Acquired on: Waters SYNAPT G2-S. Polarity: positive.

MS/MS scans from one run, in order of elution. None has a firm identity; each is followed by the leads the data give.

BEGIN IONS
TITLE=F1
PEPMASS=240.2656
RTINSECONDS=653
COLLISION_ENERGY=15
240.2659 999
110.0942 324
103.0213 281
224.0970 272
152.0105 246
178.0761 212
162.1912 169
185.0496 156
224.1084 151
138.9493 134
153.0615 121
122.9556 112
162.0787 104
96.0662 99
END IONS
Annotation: Ion formula C16H34N+; adduct and structure open. Possibly formed in the source. Much of the strong signal is not assigned to this ion.

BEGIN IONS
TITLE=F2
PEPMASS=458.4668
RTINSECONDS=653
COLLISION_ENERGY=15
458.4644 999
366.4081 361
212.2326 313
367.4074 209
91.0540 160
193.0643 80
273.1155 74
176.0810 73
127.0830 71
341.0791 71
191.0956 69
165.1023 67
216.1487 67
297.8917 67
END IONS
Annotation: Tentative composition C32H60N+. This scan alone may not settle the call.

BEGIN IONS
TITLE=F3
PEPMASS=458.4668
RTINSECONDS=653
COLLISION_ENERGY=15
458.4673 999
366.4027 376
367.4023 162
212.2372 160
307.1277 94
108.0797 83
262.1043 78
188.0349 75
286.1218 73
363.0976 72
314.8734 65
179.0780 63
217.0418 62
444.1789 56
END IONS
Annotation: Tentative composition C32H60N+. This scan alone may not settle the call.

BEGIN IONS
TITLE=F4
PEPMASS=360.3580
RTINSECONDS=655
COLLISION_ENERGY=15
360.3572 999 C25H46N+ (precursor)
268.2972 524 C18H38N+ (loss of C7H8)
91.0536 121 C7H7+
269.3046 62
269.2973 62
58.0649 42 C3H8N+
214.0843 41
269.3096 36
237.0984 33
163.0732 26
178.0838 26
92.0564 25
133.0651 23
241.0489 23
END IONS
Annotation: [M]+ of C25H46N; a weak lead is Cetalkonium, CCCCCCCCCCCCCCCC[N+](C)(C)Cc1ccccc1 or something close to it. This scan alone may not settle the call. Confidence 0.58.
Possible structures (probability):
- 58% Cetalkonium, CCCCCCCCCCCCCCCC[N+](C)(C)Cc1ccccc1 as [M]+
- 3% N-benzyloctadecan-1-amine, CCCCCCCCCCCCCCCCCCNCc1ccccc1 as [M+H]+
- 39% something else

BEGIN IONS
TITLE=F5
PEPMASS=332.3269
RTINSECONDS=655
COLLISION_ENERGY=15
332.3274 999 C23H42N+ (precursor)
240.2662 679 C16H34N+ (loss of C7H8)
91.0535 229 C7H7+
241.2696 123
242.2711 15
END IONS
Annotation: Likely Benzyl-dimethyl-tetradecylammonium, CCCCCCCCCCCCCC[N+](C)(C)Cc1ccccc1 or a close isomer (C23H42N, [M]+). This scan alone may not settle the call. Confidence 0.89.
Possible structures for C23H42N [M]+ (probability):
- 89% Benzyl-dimethyl-tetradecylammonium, CCCCCCCCCCCCCC[N+](C)(C)Cc1ccccc1
- 11% something else

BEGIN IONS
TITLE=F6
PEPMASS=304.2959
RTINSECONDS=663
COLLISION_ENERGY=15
304.2960 999 C21H38N+ (precursor)
212.2355 657 C14H30N+ (loss of C7H8)
91.0541 499 C7H7+
213.2406 77
213.2351 62
92.0555 33
93.0713 29 C7H9+
189.0335 25
269.8981 22
149.0607 20
174.0881 20
134.9093 19
245.9092 17
62.9370 17
END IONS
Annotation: [M]+ of C21H38N; a weak lead is Benzododecinium, CCCCCCCCCCCC[N+](C)(C)Cc1ccccc1 or something close to it. This scan alone may not settle the call. Confidence 0.58.
Possible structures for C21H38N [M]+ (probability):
- 58% Benzododecinium, CCCCCCCCCCCC[N+](C)(C)Cc1ccccc1
- 42% something else

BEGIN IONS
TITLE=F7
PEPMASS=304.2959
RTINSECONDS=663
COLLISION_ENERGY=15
304.2962 999 C21H38N+ (precursor)
212.2346 657 C14H30N+ (loss of C7H8)
91.0532 384 C7H7+
213.2379 118
106.0734 51
258.1519 42
93.0706 40 C7H9+
164.9490 33
212.1603 31
59.0685 29
214.2459 26
148.1086 22
121.9036 21
92.0562 19
END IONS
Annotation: [M]+ of C21H38N; a weak lead is Benzododecinium, CCCCCCCCCCCC[N+](C)(C)Cc1ccccc1 or something close to it. This scan alone may not settle the call. Confidence 0.58.
Possible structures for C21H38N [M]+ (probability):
- 58% Benzododecinium, CCCCCCCCCCCC[N+](C)(C)Cc1ccccc1
- 42% something else

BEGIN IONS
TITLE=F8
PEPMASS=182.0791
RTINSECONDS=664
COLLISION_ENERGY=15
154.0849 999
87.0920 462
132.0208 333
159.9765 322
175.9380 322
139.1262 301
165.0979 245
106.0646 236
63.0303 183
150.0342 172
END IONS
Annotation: Neutral losses: CO to 154.0849.

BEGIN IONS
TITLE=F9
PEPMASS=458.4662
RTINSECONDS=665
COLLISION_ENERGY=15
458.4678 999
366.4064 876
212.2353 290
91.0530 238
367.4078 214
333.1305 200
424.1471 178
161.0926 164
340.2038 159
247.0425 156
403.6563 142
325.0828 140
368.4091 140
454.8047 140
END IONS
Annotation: Tentative composition C32H60N+. This scan alone may not settle the call.

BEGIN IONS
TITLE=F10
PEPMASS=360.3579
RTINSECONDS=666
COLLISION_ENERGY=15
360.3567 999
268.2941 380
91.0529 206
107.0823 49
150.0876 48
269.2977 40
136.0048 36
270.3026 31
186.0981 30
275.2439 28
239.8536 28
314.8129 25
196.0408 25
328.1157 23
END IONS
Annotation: Tentative composition C25H46N+. This scan alone may not settle the call.

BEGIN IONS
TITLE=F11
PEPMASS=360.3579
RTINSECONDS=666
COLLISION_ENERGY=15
360.3575 999 C25H46N+ (precursor)
268.2968 474 C18H38N+ (loss of C7H8)
91.0529 168 C7H7+
269.3032 79
269.2946 56
340.3525 47
157.0926 34
214.1226 24
65.0384 24 C5H5+
150.0882 23
259.0555 23
181.0805 22
226.1029 20
164.0759 19
END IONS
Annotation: [M]+ of C25H46N; a weak lead is Cetalkonium, CCCCCCCCCCCCCCCC[N+](C)(C)Cc1ccccc1 or something close to it. Likely class: Benzene and substituted derivatives. This scan alone may not settle the call. Confidence 0.58.
Possible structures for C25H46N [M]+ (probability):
- 58% Cetalkonium, CCCCCCCCCCCCCCCC[N+](C)(C)Cc1ccccc1
- 42% something else

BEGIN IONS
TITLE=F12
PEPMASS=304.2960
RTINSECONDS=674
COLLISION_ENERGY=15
304.2960 999 C21H38N+ (precursor)
212.2348 669 C14H30N+ (loss of C7H8)
91.0530 481 C7H7+
213.2377 65
58.0646 48 C3H8N+
180.9744 31
128.0605 28
237.1177 23
92.0553 22
214.2411 22
254.0182 21
199.9162 20
242.9238 19
248.9617 17
END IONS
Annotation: [M]+ of C21H38N; a weak lead is Benzododecinium, CCCCCCCCCCCC[N+](C)(C)Cc1ccccc1 or something close to it. This scan alone may not settle the call. Confidence 0.58.
Possible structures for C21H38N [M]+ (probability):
- 58% Benzododecinium, CCCCCCCCCCCC[N+](C)(C)Cc1ccccc1
- 4% benzyl-butyl-methyl-nonylazanium, CCCCCCCCC[N+](C)(CCCC)Cc1ccccc1
- 38% something else

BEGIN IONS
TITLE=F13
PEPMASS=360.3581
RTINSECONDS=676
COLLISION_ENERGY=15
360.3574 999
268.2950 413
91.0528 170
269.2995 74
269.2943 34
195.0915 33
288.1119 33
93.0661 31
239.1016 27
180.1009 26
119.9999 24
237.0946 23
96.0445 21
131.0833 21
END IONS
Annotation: Tentative composition C25H46N+.

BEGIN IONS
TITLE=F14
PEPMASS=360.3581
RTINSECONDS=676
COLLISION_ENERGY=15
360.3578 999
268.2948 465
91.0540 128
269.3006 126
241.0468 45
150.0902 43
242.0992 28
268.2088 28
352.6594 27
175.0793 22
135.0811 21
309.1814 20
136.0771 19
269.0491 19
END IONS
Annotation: Tentative composition C25H46N+. This scan alone may not settle the call.

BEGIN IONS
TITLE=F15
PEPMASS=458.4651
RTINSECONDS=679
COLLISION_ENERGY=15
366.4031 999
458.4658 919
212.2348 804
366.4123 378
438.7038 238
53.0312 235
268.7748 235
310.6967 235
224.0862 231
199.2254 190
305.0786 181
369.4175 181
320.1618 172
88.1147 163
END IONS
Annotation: Tentative composition C32H60N+. This scan alone may not settle the call. Much of the strong signal is not assigned to this ion.
